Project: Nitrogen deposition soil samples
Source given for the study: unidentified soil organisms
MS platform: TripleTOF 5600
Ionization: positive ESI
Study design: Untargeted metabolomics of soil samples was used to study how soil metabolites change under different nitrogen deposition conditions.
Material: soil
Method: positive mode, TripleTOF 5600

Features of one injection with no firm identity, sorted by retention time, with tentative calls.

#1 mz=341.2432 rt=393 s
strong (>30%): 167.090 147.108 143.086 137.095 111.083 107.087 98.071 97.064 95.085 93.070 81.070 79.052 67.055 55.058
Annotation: Tentative composition C18H33N2O4+.
Annotated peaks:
m/z 67.055 C5H7+
m/z 81.070 C6H9+
m/z 93.070 C7H9+
m/z 95.085 C7H11+
m/z 97.064 C6H9O+
m/z 107.087 C8H11+
m/z 137.095 C9H13O+
m/z 143.086 C11H11+ (loss of C7H22N2O4)

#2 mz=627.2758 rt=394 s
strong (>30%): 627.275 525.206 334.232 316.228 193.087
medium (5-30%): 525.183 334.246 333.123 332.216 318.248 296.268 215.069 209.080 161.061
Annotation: Tentative composition C32H44NaO11+.
Annotated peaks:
m/z 161.061 C10H9O2+
m/z 193.087 C11H13O3+
m/z 209.080 C11H13O4+
m/z 332.216 C24H28O+•
m/z 525.206 C27H34NaO9+ (loss of C5H10O2)
m/z 627.275 C32H44NaO11+ (precursor)

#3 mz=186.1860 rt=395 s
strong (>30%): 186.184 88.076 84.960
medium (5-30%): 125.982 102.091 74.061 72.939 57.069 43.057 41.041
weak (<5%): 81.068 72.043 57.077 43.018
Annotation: Ion formula C11H24NO+; adduct and structure open.

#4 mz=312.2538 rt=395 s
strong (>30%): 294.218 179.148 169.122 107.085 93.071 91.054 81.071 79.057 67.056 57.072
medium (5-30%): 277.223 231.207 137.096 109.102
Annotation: Tentative composition C18H34NO3+.

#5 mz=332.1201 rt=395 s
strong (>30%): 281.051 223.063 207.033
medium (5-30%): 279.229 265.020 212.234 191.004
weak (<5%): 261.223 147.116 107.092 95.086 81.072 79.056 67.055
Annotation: Reads as siloxane background ion.

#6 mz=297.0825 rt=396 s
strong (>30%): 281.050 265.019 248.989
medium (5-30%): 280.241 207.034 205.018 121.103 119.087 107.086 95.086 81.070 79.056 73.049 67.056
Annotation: Reads as siloxane background ion.

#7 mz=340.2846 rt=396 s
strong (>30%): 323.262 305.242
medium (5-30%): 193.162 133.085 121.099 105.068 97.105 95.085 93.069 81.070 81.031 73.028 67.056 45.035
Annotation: Tentative composition C20H38NO3+. A better scan would help confirm this. Much of the strong signal is not assigned to this ion.

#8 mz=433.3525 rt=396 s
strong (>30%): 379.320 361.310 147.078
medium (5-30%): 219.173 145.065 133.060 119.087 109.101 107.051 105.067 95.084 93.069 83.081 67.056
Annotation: Likely formula C24H48O6 ([M+H]+, ion C24H49O6+). Likely class: Fatty Acyls. A better scan would help confirm this.
Candidates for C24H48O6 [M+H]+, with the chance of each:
Tetrasclerol F, CCCCCCCCCC(O)C(O)CCC(O)C(O)CCCCCCCCC(=O)O 11%
none of these 89%
Annotated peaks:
m/z 93.069 C7H9+
m/z 109.101 C8H13+
m/z 119.087 C9H11+
m/z 145.065 C10H9O+
m/z 219.173 C15H23O+
m/z 361.310 C24H41O2+ (loss of H8O4)
m/z 379.320 C24H43O3+ (loss of 3 H2O)
